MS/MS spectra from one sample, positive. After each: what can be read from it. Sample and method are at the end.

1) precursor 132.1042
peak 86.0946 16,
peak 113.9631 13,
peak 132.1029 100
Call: Ion formula probably C6H14NO2+. A better scan would help confirm this. tR 124 s.

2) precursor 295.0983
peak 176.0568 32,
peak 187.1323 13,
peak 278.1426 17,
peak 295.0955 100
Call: [M+H-H2O]+ of C14H12N6O3; probably Pteroic acid, Nc1nc(O)c2nc(CNc3ccc(C(=O)O)cc3)cnc2n1 or a near isomer. A better scan would help confirm this. tR 125 s.
Peaks:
295.0955 precursor
176.0568 C7H6N5O+
Candidates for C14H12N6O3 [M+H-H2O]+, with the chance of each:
Pteroic acid, Nc1nc(O)c2nc(CNc3ccc(C(=O)O)cc3)cnc2n1: 0.27
none of these: 0.73

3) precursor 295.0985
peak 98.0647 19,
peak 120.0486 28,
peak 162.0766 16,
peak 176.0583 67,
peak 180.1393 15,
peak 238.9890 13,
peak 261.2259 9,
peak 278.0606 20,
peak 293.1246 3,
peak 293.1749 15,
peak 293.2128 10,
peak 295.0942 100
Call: Ion formula probably C14H11N6O2+. A better scan would help confirm this. tR 126 s.

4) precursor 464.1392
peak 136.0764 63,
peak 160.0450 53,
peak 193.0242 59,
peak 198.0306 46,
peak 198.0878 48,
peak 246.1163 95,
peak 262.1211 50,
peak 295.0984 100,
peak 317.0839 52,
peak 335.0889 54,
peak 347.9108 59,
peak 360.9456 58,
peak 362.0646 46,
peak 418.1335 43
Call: Precursor loses CH2O2 to 418.1335. Tentative formulas, best first: C17H26N3O10S+ (85% of fragment height). tR 128 s.

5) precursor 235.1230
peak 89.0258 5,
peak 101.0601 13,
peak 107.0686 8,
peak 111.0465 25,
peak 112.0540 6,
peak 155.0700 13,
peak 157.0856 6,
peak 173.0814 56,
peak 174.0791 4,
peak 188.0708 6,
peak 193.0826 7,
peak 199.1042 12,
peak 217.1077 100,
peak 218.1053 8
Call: Tentative formulas, best first: C11H15N4O2+ (74% of fragment height). tR 132 s.

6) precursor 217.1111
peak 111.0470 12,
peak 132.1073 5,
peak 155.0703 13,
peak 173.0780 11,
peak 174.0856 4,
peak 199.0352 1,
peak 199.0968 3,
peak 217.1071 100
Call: Ion formula probably C10H17O5+. A better scan would help confirm this. tR 132 s.

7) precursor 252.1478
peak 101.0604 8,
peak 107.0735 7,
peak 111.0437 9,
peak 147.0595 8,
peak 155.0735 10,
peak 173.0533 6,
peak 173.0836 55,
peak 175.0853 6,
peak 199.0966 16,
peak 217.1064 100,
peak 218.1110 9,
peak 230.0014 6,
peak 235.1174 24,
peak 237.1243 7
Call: [M+NH4]+ of C10H18O6; a weak lead is 6-[2-(2-hydroxyethoxy)ethoxy]-6-oxohexanoic acid, O=C(O)CCCCC(=O)OCCOCCO or something close to it. tR 132 s.
Peaks:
235.1174 C10H19O6+
217.1064 C10H17O5+
199.0966 C10H15O4+
111.0437 C6H7O2+
101.0604 C5H9O2+
Candidates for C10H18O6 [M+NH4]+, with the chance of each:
6-[2-(2-hydroxyethoxy)ethoxy]-6-oxohexanoic acid, O=C(O)CCCCC(=O)OCCOCCO: 0.43
bis(2-hydroxyethyl) hexanedioate, O=C(CCCCC(=O)OCCO)OCCO: 0.16
bis(2-hydroxyethyl) 2,3-dimethylbutanedioate, CC(C(=O)OCCO)C(C)C(=O)OCCO: 0.04
CC(=COCCOCCO)C(=O)OCCO: 0.03
none of these: 0.34

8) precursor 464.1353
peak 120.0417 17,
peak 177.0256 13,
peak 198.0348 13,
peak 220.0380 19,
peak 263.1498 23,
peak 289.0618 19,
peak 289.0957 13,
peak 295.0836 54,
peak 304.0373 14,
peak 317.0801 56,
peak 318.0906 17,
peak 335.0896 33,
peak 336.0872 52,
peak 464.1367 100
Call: [M+Na]+ of C19H19N7O6; best candidate, uncertain: folic acid, Nc1nc(=O)c2nc(CNc3ccc(C(=O)NC(CCC(=O)O)C(=O)O)cc3)cnc2[nH]1. tR 133 s.
Candidates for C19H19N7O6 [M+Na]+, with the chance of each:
folic acid, Nc1nc(=O)c2nc(CNc3ccc(C(=O)NC(CCC(=O)O)C(=O)O)cc3)cnc2[nH]1: 0.67
none of these: 0.33

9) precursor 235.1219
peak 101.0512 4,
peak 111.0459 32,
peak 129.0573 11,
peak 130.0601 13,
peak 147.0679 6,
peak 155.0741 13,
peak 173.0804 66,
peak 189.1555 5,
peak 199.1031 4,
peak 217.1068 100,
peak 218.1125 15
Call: Ion C10H19O6+, likely [M+H]+ of C10H18O6; structure open. A better scan would help confirm this. tR 133 s.
Peaks:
217.1068 C10H17O5+
173.0804 C8H13O4+
111.0459 C6H7O2+
Candidates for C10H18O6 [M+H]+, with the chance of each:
bis(2-hydroxyethyl) hexanedioate, O=C(CCCCC(=O)OCCO)OCCO: 0.21
6-[2-(2-hydroxyethoxy)ethoxy]-6-oxohexanoic acid, O=C(O)CCCCC(=O)OCCOCCO: 0.11
none of these: 0.68

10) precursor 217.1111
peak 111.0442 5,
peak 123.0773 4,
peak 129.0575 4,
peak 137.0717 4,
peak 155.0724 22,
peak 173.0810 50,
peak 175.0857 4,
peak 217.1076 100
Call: [M+H]+ of C10H16O5; best candidate, uncertain: Lactone G (AA-DEG), O=C1CCCCC(=O)OCCOCCO1. A better scan would help confirm this. tR 133 s.
Peaks:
217.1076 precursor
173.0810 C8H13O4+
155.0724 C8H11O3+
111.0442 C6H7O2+
Candidates, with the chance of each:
Lactone G (AA-DEG), O=C1CCCCC(=O)OCCOCCO1 as [M+H]+: 0.56
bis(2-hydroxyethyl) hexanedioate, O=C(CCCCC(=O)OCCO)OCCO as [M+H-H2O]+: 0.05
6-[2-(2-hydroxyethoxy)ethoxy]-6-oxohexanoic acid, O=C(O)CCCCC(=O)OCCOCCO as [M+H-H2O]+: 0.04
none of these: 0.35

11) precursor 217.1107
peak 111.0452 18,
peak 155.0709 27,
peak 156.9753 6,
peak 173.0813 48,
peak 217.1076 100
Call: [M+H]+ of C10H16O5; best candidate, uncertain: Lactone G (AA-DEG), O=C1CCCCC(=O)OCCOCCO1. A better scan would help confirm this. tR 135 s.
Peaks:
217.1076 precursor
173.0813 C8H13O4+
155.0709 C8H11O3+
111.0452 C6H7O2+
Candidates, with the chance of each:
Lactone G (AA-DEG), O=C1CCCCC(=O)OCCOCCO1 as [M+H]+: 0.58
bis(2-hydroxyethyl) hexanedioate, O=C(CCCCC(=O)OCCO)OCCO as [M+H-H2O]+: 0.05
6-[2-(2-hydroxyethoxy)ethoxy]-6-oxohexanoic acid, O=C(O)CCCCC(=O)OCCOCCO as [M+H-H2O]+: 0.04
none of these: 0.33

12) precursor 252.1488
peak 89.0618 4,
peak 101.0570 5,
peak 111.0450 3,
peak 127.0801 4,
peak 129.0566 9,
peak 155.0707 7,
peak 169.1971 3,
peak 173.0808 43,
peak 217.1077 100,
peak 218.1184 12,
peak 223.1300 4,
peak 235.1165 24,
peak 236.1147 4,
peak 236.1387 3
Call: Ion formula probably C10H22NO6+. Another ion of the same compound would help confirm this. tR 135 s.
Peaks:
236.1147 C9H18NO6+
235.1165 C10H19O6+
217.1077 C10H17O5+
173.0808 C8H13O4+
155.0707 C8H11O3+
129.0566 C6H9O3+

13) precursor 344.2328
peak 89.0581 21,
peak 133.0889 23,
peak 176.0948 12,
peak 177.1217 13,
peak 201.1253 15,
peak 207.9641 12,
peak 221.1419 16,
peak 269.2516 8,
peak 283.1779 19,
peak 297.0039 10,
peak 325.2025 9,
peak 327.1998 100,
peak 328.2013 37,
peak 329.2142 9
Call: Ion formula probably C14H34NO8+. A better scan would help confirm this. tR 136 s.
Peaks:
327.1998 C14H31O8+
283.1779 C12H27O7+

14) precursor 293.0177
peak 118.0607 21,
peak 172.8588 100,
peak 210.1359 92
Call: The ion is C9H10N4NaO2S2+. Another ion of the same compound would help confirm this. tR 143 s.

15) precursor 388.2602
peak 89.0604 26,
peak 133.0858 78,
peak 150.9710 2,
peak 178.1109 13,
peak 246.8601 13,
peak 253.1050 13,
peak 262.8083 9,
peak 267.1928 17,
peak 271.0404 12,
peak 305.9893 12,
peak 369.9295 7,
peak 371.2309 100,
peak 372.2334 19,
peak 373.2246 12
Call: [M+NH4]+ of C16H34O9, probably Octaethylene glycol, OCCOCCOCCOCCOCCOCCOCCOCCO. A better scan would help confirm this. tR 146 s.
Peaks:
371.2309 C16H35O9+
133.0858 C6H13O3+ (piece *CCOCCOCCO)
89.0604 C4H9O2+ (piece *CCOCCO)
Candidates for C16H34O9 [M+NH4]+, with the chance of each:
Octaethylene glycol, OCCOCCOCCOCCOCCOCCOCCOCCO: 0.81
none of these: 0.19

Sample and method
Organism or sample type: Homo sapiens
Acquired on: maXis
Study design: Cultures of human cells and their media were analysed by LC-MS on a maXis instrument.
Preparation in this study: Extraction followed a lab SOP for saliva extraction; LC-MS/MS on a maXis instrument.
Material: cell culture
Method: maXis
Study: Human cell cultures
Accession: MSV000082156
